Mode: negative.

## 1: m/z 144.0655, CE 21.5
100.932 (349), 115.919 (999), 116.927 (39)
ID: Reads as inorganic or metal-containing ion. Confidence 0.80. Retention time: 21.2 min.

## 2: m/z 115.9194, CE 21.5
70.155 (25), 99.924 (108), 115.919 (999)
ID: Reads as inorganic or metal-containing ion. This scan alone may not settle the call. Confidence 0.78. Retention time: 21.0 min.

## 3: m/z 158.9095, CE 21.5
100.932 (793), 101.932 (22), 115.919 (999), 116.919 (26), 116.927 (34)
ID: Reads as inorganic or metal-containing ion. Confidence 0.80. The spectrum may be mixed. Retention time: 21.2 min.

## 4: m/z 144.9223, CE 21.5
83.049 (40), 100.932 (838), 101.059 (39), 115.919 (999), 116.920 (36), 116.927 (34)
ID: Reads as inorganic or metal-containing ion. Confidence 0.80. Retention time: 21.2 min.

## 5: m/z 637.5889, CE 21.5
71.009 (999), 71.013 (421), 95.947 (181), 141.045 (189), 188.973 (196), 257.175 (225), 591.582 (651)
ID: Tentative composition C39H77N2O4-. This scan alone may not settle the call. Retention time: 21.2 min.

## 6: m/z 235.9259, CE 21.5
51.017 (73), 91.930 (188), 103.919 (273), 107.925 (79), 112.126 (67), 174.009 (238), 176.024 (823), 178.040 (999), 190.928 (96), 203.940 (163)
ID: Reads as inorganic or metal-containing ion. This scan alone may not settle the call. Confidence 0.78. Retention time: 21.1 min.

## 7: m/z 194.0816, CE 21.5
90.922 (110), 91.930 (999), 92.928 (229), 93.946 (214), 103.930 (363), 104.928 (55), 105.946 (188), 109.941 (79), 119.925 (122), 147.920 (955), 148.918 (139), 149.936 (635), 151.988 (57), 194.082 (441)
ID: Reads as inorganic or metal-containing ion. Confidence 0.80. The spectrum may be mixed. Retention time: 21.0 min.

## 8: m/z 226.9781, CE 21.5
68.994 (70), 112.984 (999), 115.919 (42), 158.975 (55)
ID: Reads as inorganic or metal-containing ion. This scan alone may not settle the call. Confidence 0.78. Retention time: 21.1 min.

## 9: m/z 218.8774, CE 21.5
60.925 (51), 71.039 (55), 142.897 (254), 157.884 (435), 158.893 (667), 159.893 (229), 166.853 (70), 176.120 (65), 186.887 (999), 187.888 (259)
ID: Reads as inorganic or metal-containing ion. Confidence 0.80. Retention time: 21.1 min.

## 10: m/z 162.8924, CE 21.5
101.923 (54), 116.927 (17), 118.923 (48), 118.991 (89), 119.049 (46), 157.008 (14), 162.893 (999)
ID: Reads as inorganic or metal-containing ion. This scan alone may not settle the call. Confidence 0.78. Retention time: 21.2 min.

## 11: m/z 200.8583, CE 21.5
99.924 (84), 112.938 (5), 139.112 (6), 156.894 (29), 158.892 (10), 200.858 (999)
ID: Reads as inorganic or metal-containing ion. Confidence 0.80. Retention time: 21.1 min.

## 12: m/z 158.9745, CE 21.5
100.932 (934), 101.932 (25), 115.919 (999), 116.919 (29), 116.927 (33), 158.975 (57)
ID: Reads as inorganic or metal-containing ion. Confidence 0.80. Retention time: 21.2 min.

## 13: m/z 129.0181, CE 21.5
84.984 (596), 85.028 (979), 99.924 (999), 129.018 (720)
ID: Reads as inorganic or metal-containing ion. This scan alone may not settle the call. Confidence 0.78. The spectrum may be mixed. Retention time: 21.0 min.

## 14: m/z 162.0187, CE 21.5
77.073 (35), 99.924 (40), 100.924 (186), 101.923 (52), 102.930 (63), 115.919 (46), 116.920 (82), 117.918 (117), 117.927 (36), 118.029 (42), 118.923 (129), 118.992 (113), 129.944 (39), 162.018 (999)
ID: Reads as inorganic or metal-containing ion. Confidence 0.80. The spectrum may be mixed. Retention time: 21.0 min.

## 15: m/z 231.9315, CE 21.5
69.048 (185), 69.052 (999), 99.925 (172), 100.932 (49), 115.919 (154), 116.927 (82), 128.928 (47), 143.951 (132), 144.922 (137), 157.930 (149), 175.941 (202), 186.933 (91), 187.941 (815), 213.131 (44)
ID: Reads as inorganic or metal-containing ion. Confidence 0.80. The spectrum may be mixed. Retention time: 21.1 min.

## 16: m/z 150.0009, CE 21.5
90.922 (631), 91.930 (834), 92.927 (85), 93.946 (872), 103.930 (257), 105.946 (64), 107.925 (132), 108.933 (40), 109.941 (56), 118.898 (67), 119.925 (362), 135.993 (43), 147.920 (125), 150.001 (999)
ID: Reads as inorganic or metal-containing ion. Confidence 0.80. The spectrum may be mixed. Retention time: 21.1 min.

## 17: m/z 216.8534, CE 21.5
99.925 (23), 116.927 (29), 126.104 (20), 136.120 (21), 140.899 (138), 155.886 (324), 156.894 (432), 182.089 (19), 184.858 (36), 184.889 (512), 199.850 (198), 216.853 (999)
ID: Reads as inorganic or metal-containing ion. Confidence 0.80. The spectrum may be mixed. Retention time: 21.2 min.

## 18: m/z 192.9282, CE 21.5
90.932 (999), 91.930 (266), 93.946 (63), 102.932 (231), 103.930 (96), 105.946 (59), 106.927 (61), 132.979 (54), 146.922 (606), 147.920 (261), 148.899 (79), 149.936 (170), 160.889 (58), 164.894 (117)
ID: Reads as inorganic or metal-containing ion. Confidence 0.80. Retention time: 21.2 min.

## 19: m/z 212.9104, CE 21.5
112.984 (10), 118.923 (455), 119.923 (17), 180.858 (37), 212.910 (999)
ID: Reads as inorganic or metal-containing ion. Confidence 0.80. Retention time: 21.2 min.

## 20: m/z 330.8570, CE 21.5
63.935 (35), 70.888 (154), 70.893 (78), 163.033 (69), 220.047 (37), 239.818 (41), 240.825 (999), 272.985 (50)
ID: Reads as inorganic or metal-containing ion. Confidence 0.80. Retention time: 21.1 min.

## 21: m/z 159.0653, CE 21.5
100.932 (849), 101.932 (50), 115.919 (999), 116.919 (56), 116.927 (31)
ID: Reads as inorganic or metal-containing ion. Confidence 0.80. The spectrum may be mixed. Retention time: 21.2 min.

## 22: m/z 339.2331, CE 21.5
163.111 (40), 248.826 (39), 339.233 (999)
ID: Ion formula C23H31O2-; adduct and structure open. Retention time: 21.2 min.

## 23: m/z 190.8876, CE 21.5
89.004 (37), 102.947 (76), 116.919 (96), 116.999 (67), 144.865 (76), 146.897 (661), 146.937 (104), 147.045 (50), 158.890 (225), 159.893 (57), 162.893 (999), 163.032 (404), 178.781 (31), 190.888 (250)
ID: Reads as inorganic or metal-containing ion. Confidence 0.80. The spectrum may be mixed. Retention time: 21.1 min.

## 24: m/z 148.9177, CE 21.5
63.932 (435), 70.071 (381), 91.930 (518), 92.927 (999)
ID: Reads as inorganic or metal-containing ion. Confidence 0.65. Retention time: 21.0 min.

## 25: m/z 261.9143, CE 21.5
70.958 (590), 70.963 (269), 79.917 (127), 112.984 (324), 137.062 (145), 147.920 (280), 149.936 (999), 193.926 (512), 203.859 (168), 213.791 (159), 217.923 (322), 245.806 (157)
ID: Reads as inorganic or metal-containing ion. Confidence 0.80. Retention time: 21.0 min.

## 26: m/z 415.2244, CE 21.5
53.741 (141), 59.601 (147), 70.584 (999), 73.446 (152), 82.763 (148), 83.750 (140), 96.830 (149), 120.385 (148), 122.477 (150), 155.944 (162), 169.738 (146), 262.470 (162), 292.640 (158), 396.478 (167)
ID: Tentative composition C23H31N2O5-. This scan alone may not settle the call. Much of the strong signal is not assigned to this ion. Retention time: 21.1 min.

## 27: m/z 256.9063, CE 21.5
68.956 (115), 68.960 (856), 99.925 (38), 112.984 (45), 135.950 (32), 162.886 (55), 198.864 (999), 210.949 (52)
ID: Reads as inorganic or metal-containing ion. Confidence 0.80. Retention time: 21.1 min.

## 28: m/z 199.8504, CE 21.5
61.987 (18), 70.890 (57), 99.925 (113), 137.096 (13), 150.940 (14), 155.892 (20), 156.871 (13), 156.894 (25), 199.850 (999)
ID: Reads as inorganic or metal-containing ion. Confidence 0.80. Retention time: 21.1 min.

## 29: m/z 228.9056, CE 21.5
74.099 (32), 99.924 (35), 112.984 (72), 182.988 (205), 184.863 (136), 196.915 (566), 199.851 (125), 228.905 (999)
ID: Reads as inorganic or metal-containing ion. Confidence 0.80. Retention time: 21.1 min.

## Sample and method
Sample origin: Solanum lycopersicum
Instrument: Thermo Q Exactive Plus Orbitrap
Treatment: control (no waterlogging)
Material: roots
Extract: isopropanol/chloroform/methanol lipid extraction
Method: C30 reversed phase, negative mode
Strain: Moneymaker
This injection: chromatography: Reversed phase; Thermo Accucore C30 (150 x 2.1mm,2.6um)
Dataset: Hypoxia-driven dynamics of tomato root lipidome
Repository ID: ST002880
